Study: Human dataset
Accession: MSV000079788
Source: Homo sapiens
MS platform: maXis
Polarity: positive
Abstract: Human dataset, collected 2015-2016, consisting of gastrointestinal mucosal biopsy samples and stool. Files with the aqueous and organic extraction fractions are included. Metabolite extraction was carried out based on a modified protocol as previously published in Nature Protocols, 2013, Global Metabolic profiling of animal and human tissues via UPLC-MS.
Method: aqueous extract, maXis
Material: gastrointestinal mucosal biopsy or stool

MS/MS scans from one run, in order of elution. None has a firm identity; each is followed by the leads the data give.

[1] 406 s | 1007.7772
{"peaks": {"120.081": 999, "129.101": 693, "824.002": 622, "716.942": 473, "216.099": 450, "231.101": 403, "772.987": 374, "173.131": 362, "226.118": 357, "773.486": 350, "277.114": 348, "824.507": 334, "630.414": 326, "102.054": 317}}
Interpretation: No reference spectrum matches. Formula: undetermined. Low-mass fragments fit 120.081 C8H10N+, 102.054 C4H8NO2+. Possible markers: 120.081 (phenylalanine immonium).

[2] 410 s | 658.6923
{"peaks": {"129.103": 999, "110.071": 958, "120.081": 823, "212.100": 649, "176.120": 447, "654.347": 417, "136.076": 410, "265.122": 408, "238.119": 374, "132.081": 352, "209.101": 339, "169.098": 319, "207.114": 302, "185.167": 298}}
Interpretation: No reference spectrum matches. Formula: undetermined. Low-mass fragments fit 132.081 C9H10N+, 120.081 C8H10N+. Possible markers: 120.081 (phenylalanine immonium).

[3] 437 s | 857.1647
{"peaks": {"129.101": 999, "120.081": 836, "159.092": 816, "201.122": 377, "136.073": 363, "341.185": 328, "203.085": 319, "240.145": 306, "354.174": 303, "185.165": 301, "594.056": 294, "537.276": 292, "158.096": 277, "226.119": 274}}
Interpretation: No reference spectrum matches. Formula: undetermined. Low-mass fragments fit 158.096 C11H12N+, 120.081 C8H10N+. Possible markers: 120.081 (phenylalanine immonium).

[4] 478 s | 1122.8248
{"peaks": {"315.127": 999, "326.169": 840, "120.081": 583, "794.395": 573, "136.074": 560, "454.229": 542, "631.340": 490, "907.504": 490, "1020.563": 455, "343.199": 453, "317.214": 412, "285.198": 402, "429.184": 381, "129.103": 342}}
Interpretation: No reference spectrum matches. Formula: undetermined. Low-mass fragments fit 120.081 C8H10N+. Possible markers: 120.081 (phenylalanine immonium).

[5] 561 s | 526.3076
{"peaks": {"184.073": [999, "C5H15NO4P+"], "341.303": [194, "C21H41O3+"], "104.106": [120, "C5H14NO+"], "524.370": 110, "185.076": 73, "342.309": 36, "258.110": 26, "125.000": 26, "186.076": 25, "234.990": 24, "216.986": 22, "354.303": 22, "355.300": 21, "155.010": 20}}
Interpretation: Probably LPS 18:0, C24H48NO9P, as [M+H]+.

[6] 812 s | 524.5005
{"peaks": {"250.252": [999, "C17H32N+"], "268.260": 377, "264.266": [275, "C18H34N+"], "251.255": 269, "265.263": 188, "252.269": [167, "C17H34N+"], "238.250": 129, "237.055": 103, "150.137": 98, "341.313": 98, "468.721": 89, "268.796": 87, "282.275": 86, "506.489": [86, "C33H64NO2+ (H2O lost)"]}}
Interpretation: Tentatively the lipid Cer 33:1;O2 (C33H65NO3, [M+H]+).

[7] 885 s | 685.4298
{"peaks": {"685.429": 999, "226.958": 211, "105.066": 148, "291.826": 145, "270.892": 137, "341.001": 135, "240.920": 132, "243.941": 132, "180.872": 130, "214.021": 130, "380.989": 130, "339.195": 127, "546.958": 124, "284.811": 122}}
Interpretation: Best ion formula, uncertain: C42H63NaO4P+. Another ion of the same compound would help confirm this. Much of the strong signal is not assigned to this ion.
